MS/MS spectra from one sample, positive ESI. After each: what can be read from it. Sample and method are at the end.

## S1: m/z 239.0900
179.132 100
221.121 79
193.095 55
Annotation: Ion formula probably C12H15O5+. This scan alone may not settle the call. Much of the strong signal is not assigned to this ion. RT = 10.2 min

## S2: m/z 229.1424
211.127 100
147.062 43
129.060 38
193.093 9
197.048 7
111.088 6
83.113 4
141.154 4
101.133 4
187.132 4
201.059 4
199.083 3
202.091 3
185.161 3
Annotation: Ion formula probably C12H21O4+. This scan alone may not settle the call. Much of the strong signal is not assigned to this ion. RT = 10.2 min

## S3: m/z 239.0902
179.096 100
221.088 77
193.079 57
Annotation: Ion formula probably C12H15O5+. This scan alone may not settle the call. Much of the strong signal is not assigned to this ion. RT = 10.2 min

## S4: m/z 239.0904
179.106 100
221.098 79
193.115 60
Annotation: Ion formula probably C12H15O5+. This scan alone may not settle the call. Much of the strong signal is not assigned to this ion. RT = 10.2 min

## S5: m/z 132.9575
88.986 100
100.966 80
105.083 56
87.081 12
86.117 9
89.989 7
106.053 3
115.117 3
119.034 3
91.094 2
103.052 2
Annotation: Reads as inorganic or metal-containing ion. This scan alone may not settle the call. Estimated probability 0.75. RT = 10.2 min

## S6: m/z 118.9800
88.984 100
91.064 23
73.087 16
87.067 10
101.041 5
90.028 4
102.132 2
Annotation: Reads as inorganic or metal-containing ion. This scan alone may not settle the call. Estimated probability 0.78. RT = 10.2 min

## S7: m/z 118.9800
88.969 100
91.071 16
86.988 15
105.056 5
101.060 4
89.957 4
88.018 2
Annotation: Reads as inorganic or metal-containing ion. This scan alone may not settle the call. Estimated probability 0.78. RT = 10.2 min

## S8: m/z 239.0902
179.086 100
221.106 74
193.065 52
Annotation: Ion formula probably C12H15O5+. This scan alone may not settle the call. Much of the strong signal is not assigned to this ion. RT = 10.2 min

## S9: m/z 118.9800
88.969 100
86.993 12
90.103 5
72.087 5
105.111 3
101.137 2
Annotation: Reads as inorganic or metal-containing ion. This scan alone may not settle the call. Estimated probability 0.78. RT = 10.2 min

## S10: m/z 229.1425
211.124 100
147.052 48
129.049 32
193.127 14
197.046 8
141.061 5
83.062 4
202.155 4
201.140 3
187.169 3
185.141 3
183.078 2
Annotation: Ion formula probably C12H21O4+. This scan alone may not settle the call. Much of the strong signal is not assigned to this ion. RT = 10.1 min

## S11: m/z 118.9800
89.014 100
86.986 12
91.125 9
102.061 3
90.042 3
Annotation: Reads as inorganic or metal-containing ion. This scan alone may not settle the call. Estimated probability 0.78. RT = 10.1 min

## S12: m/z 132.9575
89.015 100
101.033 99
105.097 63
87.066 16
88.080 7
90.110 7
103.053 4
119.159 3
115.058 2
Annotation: Reads as inorganic or metal-containing ion. This scan alone may not settle the call. Estimated probability 0.74. RT = 10.2 min

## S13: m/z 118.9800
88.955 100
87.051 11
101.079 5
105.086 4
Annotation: Reads as inorganic or metal-containing ion. This scan alone may not settle the call. Estimated probability 0.78. RT = 10.2 min

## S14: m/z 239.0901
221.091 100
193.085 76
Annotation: Ion formula probably C12H15O5+. This scan alone may not settle the call. Much of the strong signal is not assigned to this ion. RT = 10.2 min

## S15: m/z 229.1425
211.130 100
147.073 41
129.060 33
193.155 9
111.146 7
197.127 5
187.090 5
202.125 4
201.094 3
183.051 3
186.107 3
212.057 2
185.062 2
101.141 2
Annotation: Ion formula probably C12H21O4+. This scan alone may not settle the call. RT = 10.1 min

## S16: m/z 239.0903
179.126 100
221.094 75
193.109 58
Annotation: Ion formula probably C12H15O5+. This scan alone may not settle the call. Much of the strong signal is not assigned to this ion. RT = 10.2 min

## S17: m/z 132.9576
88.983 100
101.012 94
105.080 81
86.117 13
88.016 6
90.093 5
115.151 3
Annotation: Reads as inorganic or metal-containing ion. This scan alone may not settle the call. Estimated probability 0.73. RT = 10.2 min

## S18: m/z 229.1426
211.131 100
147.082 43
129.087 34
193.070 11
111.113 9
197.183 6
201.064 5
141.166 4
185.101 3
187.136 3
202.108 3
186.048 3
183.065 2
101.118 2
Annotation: Ion formula probably C12H21O4+. This scan alone may not settle the call. Estimated probability 0.69. RT = 10.1 min.
Fragment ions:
147.082: C10H11O+
211.131: C12H19O3+

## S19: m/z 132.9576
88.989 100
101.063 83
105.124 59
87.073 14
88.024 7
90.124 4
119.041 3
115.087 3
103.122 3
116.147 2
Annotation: Reads as inorganic or metal-containing ion. This scan alone may not settle the call. Estimated probability 0.78. RT = 10.1 min

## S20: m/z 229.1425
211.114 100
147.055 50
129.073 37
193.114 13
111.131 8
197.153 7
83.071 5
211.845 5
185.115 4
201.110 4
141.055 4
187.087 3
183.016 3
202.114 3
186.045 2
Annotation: The ion is C12H21O4+. This scan alone may not settle the call. Much of the strong signal is not assigned to this ion. RT = 10.2 min

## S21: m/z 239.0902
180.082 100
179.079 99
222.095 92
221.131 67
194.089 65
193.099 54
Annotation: Ion formula probably C12H15O5+. This scan alone may not settle the call. Much of the strong signal is not assigned to this ion. RT = 10.2 min

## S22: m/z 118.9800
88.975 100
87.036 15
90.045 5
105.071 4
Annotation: Reads as inorganic or metal-containing ion. This scan alone may not settle the call. Estimated probability 0.78. RT = 10.1 min

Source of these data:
Source: Homo sapiens
MS platform: LTQ Orbitrap Velos (Thermo Scientific)
Material: maternal plasma
Data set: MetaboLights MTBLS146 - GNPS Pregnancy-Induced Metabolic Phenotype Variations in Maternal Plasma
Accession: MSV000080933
